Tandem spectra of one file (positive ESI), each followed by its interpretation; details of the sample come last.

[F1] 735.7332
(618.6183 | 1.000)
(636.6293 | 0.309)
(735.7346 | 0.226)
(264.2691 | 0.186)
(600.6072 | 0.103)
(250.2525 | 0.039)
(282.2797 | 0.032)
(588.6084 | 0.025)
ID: A weak lead: Cer 47:2;O2, C47H91NO3, [M+NH4]+. Retention 518 s.
Annotated peaks: 735.7346 = C47H95N2O3+ precursor; 636.6293 = C41H82NO3+ (loss of C6H13N); 618.6183 = C41H80NO2+ (loss of C6H15NO); 264.2691 = C18H34N+

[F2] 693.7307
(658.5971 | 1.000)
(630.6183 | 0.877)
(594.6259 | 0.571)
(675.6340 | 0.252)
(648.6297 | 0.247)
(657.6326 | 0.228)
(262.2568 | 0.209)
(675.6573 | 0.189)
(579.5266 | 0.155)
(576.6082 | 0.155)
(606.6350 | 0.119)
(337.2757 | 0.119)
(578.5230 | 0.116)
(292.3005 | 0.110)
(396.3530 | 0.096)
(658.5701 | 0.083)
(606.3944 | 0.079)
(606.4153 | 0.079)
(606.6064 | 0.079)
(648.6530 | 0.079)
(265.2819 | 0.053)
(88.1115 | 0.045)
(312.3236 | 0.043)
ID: Reads as inorganic or metal-containing ion. Retention 515 s.

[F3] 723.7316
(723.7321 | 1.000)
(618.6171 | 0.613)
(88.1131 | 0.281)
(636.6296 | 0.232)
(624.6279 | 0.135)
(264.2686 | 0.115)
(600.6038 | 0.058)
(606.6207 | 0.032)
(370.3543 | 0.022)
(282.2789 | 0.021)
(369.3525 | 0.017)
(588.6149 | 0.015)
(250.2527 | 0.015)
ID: By mass alone: 88.1131 C5H14N+. Candidate ion formulas, none certain: C46H95N2O3+ (65% of fragment height). Retention 518 s.

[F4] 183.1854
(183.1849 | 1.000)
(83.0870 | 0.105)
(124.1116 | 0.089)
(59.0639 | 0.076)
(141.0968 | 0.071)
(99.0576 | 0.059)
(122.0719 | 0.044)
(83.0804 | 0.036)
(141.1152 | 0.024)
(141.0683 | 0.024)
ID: C11H23N2+; most likely C11H22N2 as [M+H]+. No structure assigned. Retention 527 s.

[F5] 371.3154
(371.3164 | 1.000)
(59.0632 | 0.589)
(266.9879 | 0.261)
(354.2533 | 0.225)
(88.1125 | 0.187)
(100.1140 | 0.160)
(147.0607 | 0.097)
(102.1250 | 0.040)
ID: Ion formula C22H43O4+; adduct and structure open. This scan alone may not settle the call. Retention 522 s.

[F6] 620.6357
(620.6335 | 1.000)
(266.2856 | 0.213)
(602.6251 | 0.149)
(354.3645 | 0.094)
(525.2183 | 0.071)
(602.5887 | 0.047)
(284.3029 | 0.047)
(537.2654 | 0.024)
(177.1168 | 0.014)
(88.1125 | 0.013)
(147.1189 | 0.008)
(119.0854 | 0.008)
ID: C41H82NO2+; most likely C41H81NO2 as [M+H]+. No structure assigned. Retention 528 s.
Chance of each structure for C41H81NO2 [M+H]+: CCCCCCCCCCCCCC=CC(O)C(C)NC(=O)CCCCCCCCCCCCCCCCCCCCCC (in silico), p=0.14; not listed, p=0.86
Annotated peaks: 620.6335 = C41H82NO2+ precursor; 602.6251 = C41H80NO+ (loss of H2O); 266.2856 = C18H36N+; 88.1125 = C5H14N+

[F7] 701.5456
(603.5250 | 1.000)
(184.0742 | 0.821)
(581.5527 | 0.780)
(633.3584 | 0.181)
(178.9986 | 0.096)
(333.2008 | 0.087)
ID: Candidate ion formulas, none certain: C40H78O7P+ (89% of fragment height). Retention 526 s.

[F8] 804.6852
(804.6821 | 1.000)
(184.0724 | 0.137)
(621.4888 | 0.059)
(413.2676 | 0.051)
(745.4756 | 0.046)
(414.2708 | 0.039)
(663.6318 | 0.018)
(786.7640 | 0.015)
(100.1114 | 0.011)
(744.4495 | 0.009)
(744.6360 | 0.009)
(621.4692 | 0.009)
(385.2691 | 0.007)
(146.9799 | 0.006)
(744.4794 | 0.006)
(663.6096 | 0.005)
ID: C46H95NO7P+; most likely C46H94NO7P as [M+H]+. No structure assigned. Likely class: Glycerophospholipids. Retention 523 s.
Annotated peaks: 804.6821 = C46H95NO7P+ precursor; 663.6318 = C43H83O4+ (loss of C3H12NO3P); 621.4888 = C34H70O7P+ (loss of C12H25N); 184.0724 = C5H15NO4P+; 100.1114 = C6H14N+

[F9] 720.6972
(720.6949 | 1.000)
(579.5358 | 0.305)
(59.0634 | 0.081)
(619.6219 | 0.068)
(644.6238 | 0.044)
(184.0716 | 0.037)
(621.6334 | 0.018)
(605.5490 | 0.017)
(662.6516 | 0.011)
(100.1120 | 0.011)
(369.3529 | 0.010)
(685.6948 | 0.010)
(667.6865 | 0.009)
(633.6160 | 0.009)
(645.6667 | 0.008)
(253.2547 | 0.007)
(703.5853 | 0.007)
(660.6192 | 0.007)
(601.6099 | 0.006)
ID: Candidate ion formulas, none certain: C45H90N3O3+ (64% of fragment height). Retention 516 s.

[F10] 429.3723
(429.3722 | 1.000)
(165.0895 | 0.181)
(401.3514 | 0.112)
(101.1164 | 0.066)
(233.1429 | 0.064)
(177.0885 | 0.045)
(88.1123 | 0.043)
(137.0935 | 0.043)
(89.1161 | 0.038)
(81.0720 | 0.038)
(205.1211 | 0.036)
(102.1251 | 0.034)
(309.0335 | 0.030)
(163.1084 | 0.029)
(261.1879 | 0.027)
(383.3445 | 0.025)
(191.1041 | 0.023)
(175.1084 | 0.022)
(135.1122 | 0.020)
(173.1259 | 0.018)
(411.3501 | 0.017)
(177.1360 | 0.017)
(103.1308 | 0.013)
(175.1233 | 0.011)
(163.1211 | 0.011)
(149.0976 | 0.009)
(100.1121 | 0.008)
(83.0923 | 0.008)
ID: Ion formula C29H49O2+; adduct and structure open. Retention 520 s.

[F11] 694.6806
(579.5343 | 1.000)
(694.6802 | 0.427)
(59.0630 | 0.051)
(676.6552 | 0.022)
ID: Reads as inorganic or metal-containing ion. Retention 515 s.

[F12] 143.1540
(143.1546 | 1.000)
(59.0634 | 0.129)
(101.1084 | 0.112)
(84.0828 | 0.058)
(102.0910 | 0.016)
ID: C8H19N2+; most likely C8H18N2 as [M+H]+. No structure assigned. Retention 517 s.

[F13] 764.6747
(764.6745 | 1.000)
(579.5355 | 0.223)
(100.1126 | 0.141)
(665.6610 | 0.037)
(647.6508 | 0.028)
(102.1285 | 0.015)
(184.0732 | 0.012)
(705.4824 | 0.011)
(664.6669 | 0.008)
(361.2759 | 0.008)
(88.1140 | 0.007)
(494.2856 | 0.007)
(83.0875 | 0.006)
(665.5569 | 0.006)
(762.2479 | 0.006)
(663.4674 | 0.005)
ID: By mass alone: 102.1285 C6H16N+, 100.1126 C6H14N+. Retention 526 s.

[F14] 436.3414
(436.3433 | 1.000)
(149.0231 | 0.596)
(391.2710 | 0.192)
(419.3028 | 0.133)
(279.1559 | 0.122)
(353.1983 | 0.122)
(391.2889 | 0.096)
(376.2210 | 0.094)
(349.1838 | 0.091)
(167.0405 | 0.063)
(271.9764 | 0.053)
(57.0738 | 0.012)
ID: Ion formula C26H46NO4+; adduct and structure open. This scan alone may not settle the call. Retention 514 s.

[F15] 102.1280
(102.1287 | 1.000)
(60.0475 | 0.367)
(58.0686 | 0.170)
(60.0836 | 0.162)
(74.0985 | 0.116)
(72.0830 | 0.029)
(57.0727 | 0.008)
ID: Tentative composition C6H16N+. Retention 519 s.

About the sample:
Organism: Homo sapiens
Treatment: rest
Method: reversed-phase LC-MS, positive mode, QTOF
Material: plasma
Clinical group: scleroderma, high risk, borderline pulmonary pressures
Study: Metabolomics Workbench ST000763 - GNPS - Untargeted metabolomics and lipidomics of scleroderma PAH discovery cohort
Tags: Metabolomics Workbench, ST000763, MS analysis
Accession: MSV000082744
